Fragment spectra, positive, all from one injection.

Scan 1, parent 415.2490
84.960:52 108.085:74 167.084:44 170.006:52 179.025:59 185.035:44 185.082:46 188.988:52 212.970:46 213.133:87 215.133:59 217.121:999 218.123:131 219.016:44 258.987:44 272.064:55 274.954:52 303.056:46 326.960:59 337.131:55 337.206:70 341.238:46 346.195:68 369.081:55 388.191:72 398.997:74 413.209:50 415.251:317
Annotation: Tentative composition C25H35O5+. Confidence 0.57. tR 1.0 min.

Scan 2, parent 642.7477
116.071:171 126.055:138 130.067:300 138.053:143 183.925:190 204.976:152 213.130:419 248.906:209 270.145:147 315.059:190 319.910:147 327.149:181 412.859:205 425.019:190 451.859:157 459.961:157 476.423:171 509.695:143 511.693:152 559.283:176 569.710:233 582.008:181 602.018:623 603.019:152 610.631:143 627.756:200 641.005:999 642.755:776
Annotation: By mass alone: 126.055 C6H8NO2+, 116.071 C5H10NO2+. No formula scored well. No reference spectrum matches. tR 2.6 min.

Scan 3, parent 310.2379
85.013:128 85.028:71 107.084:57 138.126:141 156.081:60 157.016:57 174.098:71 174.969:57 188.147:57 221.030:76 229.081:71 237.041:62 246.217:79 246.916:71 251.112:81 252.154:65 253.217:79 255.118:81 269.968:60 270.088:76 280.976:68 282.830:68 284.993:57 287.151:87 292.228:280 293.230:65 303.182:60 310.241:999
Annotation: Losses from the precursor: H2O to 292.228. By mass alone: 85.028 C4H5O2+. No formula scored well. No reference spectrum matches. tR 3.5 min.

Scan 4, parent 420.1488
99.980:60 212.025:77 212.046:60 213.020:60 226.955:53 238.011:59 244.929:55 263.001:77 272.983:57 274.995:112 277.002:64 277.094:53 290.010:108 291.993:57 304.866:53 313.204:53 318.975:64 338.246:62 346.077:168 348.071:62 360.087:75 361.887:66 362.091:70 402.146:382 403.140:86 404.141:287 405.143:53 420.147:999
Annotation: Tentative composition C23H28Cl2NO2+. This scan alone may not settle the call. tR 5.0 min.

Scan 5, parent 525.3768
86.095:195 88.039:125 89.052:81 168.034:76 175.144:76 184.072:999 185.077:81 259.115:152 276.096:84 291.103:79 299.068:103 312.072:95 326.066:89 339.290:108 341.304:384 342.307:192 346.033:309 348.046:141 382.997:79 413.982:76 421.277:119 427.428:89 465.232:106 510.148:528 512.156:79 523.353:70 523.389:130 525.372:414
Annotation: Tentative composition C26H55NO7P+. What was isolated is the M+1 isotope of that ion. tR 6.7 min.

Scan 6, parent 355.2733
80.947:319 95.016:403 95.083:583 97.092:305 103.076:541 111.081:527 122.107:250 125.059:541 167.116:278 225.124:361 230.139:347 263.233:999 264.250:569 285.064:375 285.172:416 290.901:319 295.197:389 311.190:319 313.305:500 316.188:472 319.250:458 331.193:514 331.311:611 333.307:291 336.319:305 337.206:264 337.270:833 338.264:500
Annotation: Losses from the precursor: 2 H2O to 319.250. By mass alone: 111.081 C7H11O+, 103.076 C5H11O2+. No formula scored well. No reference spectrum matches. tR 6.7 min.

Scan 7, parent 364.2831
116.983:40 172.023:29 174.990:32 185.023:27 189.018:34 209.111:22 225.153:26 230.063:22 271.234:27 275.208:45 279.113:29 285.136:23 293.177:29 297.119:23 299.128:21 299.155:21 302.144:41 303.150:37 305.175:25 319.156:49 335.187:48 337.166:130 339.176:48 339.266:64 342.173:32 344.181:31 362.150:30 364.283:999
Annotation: Ion formula C20H39NNaO3+; adduct and structure open. Another ion of the same compound would help confirm this. tR 6.9 min.

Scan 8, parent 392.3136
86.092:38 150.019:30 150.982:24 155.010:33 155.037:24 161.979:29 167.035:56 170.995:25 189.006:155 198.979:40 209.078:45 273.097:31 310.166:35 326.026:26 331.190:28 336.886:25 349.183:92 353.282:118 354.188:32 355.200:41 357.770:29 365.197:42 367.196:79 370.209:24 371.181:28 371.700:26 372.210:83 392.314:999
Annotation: Ion formula C22H43NNaO3+; adduct and structure open. Another ion of the same compound would help confirm this. tR 7.5 min.

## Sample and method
Species: Homo sapiens
Instrument: impact
Preparation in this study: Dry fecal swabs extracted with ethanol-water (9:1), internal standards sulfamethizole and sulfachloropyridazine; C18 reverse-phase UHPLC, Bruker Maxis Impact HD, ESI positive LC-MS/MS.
Extract: ethanol-water (9:1)
Clinical group: healthy
Time: day 12
Method: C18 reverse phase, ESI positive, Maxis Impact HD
Material: feces
Data set: Malawi Legume Study
Repository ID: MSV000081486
